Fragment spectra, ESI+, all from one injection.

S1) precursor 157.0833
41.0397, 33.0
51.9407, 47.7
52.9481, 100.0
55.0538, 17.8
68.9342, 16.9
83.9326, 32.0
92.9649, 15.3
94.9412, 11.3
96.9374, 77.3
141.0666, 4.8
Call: Reads as inorganic or metal-containing ion.

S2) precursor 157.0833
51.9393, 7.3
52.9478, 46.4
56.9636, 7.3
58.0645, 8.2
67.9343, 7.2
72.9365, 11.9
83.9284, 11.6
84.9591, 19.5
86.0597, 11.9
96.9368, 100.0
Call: Reads as inorganic or metal-containing ion.

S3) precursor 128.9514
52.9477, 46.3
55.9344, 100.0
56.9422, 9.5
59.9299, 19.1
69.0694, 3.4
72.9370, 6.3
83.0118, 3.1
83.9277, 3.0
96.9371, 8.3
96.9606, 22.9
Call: Reads as inorganic or metal-containing ion.

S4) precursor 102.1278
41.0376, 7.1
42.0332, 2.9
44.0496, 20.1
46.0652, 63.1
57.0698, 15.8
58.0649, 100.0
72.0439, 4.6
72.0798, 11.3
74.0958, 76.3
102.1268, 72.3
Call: [M+H]+ of C6H15N, probably Triethylamine, CCN(CC)CC. Class: Organonitrogen compounds.
Possible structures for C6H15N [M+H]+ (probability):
- Triethylamine, CCN(CC)CC 80%
- not listed 20%
Peaks:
- 41.0376 C3H5+ loss of C3H11N
- 44.0496 C2H6N+ loss of C4H10
- 46.0652 C2H8N+ loss of C4H8
- 57.0698 C4H9+ loss of C2H7N
- 58.0649 C3H8N+ loss of C3H8
- 72.0798 C4H10N+ loss of C2H6
- 74.0958 C4H12N+ loss of C2H4
- 102.1268 C6H16N+ (precursor)

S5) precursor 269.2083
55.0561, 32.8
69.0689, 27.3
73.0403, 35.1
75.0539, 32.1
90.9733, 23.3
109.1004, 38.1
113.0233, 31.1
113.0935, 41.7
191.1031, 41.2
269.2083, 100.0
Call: No confident formula. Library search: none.

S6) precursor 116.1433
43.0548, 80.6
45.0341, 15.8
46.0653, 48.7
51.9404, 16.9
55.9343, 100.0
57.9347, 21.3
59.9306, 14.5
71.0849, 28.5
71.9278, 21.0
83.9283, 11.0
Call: Likely formula C7H17N ([M+H]+, ion C7H18N+). Some main peaks are unassigned, so the spectrum may be mixed.

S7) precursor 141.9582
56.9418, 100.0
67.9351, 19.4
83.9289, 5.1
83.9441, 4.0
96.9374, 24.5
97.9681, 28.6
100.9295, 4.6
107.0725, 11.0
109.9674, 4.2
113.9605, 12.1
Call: Reads as inorganic or metal-containing ion.

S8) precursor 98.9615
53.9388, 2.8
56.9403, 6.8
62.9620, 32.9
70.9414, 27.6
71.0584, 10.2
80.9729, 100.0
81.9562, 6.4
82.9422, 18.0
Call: Reads as inorganic or metal-containing ion.

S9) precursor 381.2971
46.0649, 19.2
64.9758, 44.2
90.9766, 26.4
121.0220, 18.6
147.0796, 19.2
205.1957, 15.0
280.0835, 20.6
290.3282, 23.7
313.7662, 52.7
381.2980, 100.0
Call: Fragments with one fitting formula: 46.0649 C2H8N+. No confident formula. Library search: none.

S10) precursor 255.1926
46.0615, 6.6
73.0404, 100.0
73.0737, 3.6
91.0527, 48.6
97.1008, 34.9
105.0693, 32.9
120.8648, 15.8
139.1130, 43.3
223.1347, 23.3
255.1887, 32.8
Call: No confident formula. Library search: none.

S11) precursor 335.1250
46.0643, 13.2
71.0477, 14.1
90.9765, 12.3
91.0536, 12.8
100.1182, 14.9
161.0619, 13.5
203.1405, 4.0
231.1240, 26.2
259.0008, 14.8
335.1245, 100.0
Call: Fragments with one fitting formula: 91.0536 C7H7+, 46.0643 C2H8N+. Often a marker: 91.0536 (benzyl or tropylium); isomers are possible. No confident formula. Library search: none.

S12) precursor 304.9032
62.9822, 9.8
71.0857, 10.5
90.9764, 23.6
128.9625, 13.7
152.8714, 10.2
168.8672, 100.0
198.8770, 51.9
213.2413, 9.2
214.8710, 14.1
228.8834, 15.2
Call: Reads as inorganic or metal-containing ion.

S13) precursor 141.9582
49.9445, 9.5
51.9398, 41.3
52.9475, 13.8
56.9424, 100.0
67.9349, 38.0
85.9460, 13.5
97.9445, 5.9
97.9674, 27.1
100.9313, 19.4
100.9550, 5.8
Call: Reads as inorganic or metal-containing ion.

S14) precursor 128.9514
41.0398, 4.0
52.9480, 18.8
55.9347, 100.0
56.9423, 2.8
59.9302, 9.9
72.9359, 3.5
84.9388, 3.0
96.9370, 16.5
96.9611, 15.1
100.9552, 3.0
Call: Reads as inorganic or metal-containing ion.

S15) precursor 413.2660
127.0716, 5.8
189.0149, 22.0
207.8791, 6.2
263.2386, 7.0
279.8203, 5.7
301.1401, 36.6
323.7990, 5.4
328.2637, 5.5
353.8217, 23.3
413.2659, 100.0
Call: [M+Na]+ of C24H38O4; a weak lead is Dioctyl Phthalate, CCCCCCCCOC(=O)c1ccccc1C(=O)OCCCCCCCC or something close to it.

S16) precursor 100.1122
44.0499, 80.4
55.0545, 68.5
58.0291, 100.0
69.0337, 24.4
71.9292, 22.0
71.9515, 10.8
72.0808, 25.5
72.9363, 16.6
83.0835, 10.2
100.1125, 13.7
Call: Tentative composition C6H14N+. This spectrum alone may not be enough to confirm it.

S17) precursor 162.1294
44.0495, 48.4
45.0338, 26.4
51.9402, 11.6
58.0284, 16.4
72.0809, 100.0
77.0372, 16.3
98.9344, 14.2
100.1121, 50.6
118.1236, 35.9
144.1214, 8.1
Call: Fragments with one fitting formula: 100.1121 C6H14N+, 72.0809 C4H10N+, 44.0495 C2H6N+. No confident formula. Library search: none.

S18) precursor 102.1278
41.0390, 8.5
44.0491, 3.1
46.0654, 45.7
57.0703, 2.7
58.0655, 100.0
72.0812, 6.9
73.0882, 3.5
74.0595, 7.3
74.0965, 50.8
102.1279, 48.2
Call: [M+H]+ of C6H15N, probably Triethylamine, CCN(CC)CC. Class: Organonitrogen compounds.
Possible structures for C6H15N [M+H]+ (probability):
- Triethylamine, CCN(CC)CC 80%
- not listed 20%
Peaks:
- 41.0390 C3H5+ loss of C3H11N
- 46.0654 C2H8N+ loss of C4H8
- 58.0655 C3H8N+ loss of C3H8
- 72.0812 C4H10N+ loss of C2H6
- 74.0965 C4H12N+ loss of C2H4
- 102.1279 C6H16N+ (precursor)

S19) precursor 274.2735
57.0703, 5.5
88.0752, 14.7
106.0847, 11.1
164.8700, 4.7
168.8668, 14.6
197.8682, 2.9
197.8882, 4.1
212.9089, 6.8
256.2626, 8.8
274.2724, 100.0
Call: [M+H]+ of C16H35NO2; probably Lauryldiethanolamine, CCCCCCCCCCCCN(CCO)CCO or a near isomer.

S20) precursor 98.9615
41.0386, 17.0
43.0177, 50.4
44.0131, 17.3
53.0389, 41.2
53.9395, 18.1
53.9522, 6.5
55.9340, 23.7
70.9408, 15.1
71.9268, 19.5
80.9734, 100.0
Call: Neutral losses: CH3NO to 53.9395. No confident formula. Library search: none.

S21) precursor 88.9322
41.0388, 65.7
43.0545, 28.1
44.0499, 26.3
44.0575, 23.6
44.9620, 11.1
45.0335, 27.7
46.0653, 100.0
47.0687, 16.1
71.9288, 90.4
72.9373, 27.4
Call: Reads as iron adduct ion (FeHO2+).

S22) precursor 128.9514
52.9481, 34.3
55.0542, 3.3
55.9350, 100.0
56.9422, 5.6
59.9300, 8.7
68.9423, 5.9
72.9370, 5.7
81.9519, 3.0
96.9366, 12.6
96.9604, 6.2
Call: Reads as inorganic or metal-containing ion.

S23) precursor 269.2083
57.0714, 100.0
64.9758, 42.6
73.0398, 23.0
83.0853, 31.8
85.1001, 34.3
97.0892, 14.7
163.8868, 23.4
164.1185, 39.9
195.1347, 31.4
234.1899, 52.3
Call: No confident formula. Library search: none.

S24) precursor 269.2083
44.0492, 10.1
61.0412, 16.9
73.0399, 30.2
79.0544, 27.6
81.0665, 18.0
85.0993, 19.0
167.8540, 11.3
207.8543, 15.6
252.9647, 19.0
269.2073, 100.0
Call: Fragments with one fitting formula: 44.0492 C2H6N+. No confident formula. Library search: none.

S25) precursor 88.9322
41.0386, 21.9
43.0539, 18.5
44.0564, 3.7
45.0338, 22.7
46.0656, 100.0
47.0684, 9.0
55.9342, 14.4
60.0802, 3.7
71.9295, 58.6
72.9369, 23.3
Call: Reads as iron adduct ion (FeHO2+).

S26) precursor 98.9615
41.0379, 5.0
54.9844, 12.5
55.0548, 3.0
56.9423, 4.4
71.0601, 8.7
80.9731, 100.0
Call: Reads as inorganic or metal-containing ion.

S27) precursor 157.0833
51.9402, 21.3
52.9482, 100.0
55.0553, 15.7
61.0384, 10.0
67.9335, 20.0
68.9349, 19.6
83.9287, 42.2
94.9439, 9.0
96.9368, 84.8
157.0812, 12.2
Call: Reads as inorganic or metal-containing ion.

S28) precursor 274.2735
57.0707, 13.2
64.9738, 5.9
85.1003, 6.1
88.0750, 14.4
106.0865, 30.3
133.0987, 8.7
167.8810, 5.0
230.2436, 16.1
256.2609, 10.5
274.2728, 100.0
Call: [M+H]+ of C16H35NO2; a weak lead is Lauryldiethanolamine, CCCCCCCCCCCCN(CCO)CCO or something close to it.
Possible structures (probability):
- Lauryldiethanolamine, CCCCCCCCCCCCN(CCO)CCO as [M+H]+ 33%
- Palmitic acid, CCCCCCCCCCCCCCCC(=O)O as [M+NH4]+ 7%
- not listed 60%
Peaks:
- 57.0707 C4H9+
- 85.1003 C6H13+ loss of C10H23NO2
- 88.0750 C4H10NO+ loss of C12H26O
- 106.0865 C4H12NO2+ loss of C12H24
- 274.2728 C16H36NO2+ (precursor)

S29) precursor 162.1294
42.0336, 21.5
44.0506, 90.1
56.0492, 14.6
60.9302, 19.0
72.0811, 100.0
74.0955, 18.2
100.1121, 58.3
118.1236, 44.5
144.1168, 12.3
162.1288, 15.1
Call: Fragments with one fitting formula: 100.1121 C6H14N+, 56.0492 C3H6N+, 42.0336 C2H4N+. No confident formula. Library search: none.

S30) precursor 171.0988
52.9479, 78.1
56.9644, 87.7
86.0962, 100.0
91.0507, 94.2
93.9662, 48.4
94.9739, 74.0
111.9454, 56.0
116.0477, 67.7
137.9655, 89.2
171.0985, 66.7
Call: No confident formula. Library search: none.

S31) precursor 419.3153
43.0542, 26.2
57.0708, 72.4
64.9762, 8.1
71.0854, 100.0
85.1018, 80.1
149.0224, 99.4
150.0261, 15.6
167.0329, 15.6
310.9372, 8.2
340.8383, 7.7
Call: Tentative composition C26H43O4+. This spectrum alone may not be enough to confirm it.
Peaks:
- 43.0542 C3H7+
- 71.0854 C5H11+
- 85.1018 C6H13+
- 149.0224 C8H5O3+
- 167.0329 C8H7O4+

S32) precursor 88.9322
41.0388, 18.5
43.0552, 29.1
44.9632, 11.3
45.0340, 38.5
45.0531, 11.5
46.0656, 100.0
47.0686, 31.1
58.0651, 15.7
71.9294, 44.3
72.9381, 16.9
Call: Reads as iron adduct ion (FeHO2+).

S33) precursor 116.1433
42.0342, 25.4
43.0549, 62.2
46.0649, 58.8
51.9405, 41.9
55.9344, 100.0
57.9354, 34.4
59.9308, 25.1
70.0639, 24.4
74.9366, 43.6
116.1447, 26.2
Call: Likely formula C7H17N ([M+H]+, ion C7H18N+). Some main peaks are unassigned, so the spectrum may be mixed.

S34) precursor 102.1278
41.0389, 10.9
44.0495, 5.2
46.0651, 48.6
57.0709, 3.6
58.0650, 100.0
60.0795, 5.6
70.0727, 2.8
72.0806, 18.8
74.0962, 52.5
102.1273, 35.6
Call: [M+H]+ of C6H15N, probably Triethylamine, CCN(CC)CC. Class: Organonitrogen compounds.
Possible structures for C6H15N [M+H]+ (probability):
- Triethylamine, CCN(CC)CC 80%
- not listed 20%
Peaks:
- 41.0389 C3H5+ loss of C3H11N
- 44.0495 C2H6N+ loss of C4H10
- 46.0651 C2H8N+ loss of C4H8
- 58.0650 C3H8N+ loss of C3H8
- 72.0806 C4H10N+ loss of C2H6
- 74.0962 C4H12N+ loss of C2H4
- 102.1273 C6H16N+ (precursor)

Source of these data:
Source: Homo sapiens
Mass spectrometer: 6545 Q-TOF LC/MS
Title: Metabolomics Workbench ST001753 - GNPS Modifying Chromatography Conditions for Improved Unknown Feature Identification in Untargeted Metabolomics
